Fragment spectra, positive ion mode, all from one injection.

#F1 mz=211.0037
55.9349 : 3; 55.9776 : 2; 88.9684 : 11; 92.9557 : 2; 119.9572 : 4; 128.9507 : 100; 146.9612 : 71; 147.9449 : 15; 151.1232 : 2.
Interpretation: Likely inorganic or metal-containing ion. Eluted at 2.2 min.

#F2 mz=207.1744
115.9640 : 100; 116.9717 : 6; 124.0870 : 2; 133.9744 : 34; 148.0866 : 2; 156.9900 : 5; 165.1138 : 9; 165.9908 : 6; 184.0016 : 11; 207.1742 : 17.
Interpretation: Ion formula probably C14H23O+. This ion alone may not settle the call. Much of the strong signal is not assigned to this ion. Eluted at 2.6 min.

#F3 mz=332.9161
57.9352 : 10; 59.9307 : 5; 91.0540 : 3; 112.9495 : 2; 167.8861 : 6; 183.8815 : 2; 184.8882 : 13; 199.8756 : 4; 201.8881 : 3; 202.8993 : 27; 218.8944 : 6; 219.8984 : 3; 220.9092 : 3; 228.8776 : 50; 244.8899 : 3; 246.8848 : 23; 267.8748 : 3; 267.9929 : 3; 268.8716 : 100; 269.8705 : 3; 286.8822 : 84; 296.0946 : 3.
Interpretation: Likely inorganic or metal-containing ion. Eluted at 6.0 min.

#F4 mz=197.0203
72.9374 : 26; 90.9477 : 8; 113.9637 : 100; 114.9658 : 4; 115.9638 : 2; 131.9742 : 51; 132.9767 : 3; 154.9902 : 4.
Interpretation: Likely inorganic or metal-containing ion. Eluted at 6.3 min.

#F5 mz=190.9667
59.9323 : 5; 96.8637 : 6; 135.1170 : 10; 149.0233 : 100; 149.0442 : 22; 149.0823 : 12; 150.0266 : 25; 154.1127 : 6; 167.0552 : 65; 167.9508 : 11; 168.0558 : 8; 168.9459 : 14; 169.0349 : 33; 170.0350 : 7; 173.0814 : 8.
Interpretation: Formula: undetermined. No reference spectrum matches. Eluted at 10.6 min.

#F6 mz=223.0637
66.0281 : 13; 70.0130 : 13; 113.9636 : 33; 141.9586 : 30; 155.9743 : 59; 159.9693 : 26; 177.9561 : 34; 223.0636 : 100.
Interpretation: Likely inorganic or metal-containing ion. Eluted at 10.7 min.

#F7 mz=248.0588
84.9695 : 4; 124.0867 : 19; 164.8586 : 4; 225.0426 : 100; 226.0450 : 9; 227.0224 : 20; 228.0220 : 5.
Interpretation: Likely siloxane background ion. Eluted at 10.7 min.

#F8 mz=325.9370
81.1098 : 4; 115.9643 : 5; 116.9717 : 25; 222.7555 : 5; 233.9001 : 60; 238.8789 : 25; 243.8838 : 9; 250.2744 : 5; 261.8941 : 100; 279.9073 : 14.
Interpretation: Likely inorganic or metal-containing ion. Eluted at 12.3 min.

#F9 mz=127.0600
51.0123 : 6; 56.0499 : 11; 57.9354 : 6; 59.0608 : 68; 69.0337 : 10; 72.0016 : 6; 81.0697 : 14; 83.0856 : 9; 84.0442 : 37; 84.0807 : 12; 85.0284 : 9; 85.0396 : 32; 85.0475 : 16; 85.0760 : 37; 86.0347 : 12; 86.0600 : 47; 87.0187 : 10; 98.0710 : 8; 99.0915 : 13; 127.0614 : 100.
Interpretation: C4H7N4O+; most likely C4H6N4O as [M+H]+. No structure assigned. Eluted at 13.7 min.

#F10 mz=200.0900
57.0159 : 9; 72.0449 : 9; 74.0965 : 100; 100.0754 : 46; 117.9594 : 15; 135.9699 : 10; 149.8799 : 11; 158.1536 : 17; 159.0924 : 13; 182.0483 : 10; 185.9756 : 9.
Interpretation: Formula: undetermined. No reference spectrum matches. Eluted at 13.8 min.

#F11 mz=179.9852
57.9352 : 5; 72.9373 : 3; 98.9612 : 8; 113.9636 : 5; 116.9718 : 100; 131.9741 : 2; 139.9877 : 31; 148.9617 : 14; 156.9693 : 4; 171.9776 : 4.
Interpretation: Likely iron adduct ion: FeC5H6N3O+. Eluted at 14.0 min.

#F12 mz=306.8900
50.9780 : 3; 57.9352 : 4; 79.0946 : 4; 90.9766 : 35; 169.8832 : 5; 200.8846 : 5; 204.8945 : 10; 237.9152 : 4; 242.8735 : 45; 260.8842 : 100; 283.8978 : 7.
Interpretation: Likely inorganic or metal-containing ion. Eluted at 14.0 min.

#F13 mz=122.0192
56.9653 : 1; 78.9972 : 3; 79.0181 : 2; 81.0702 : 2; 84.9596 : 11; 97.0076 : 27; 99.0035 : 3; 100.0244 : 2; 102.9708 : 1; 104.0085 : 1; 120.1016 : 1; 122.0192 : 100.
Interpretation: Formula: undetermined. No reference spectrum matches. Eluted at 16.0 min.

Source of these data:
Acquired on: Q Exactive
Sample metadata: run type: blank; method: C18 positive mode Q Exactive
Title: ONR Primary - Human-Plasma
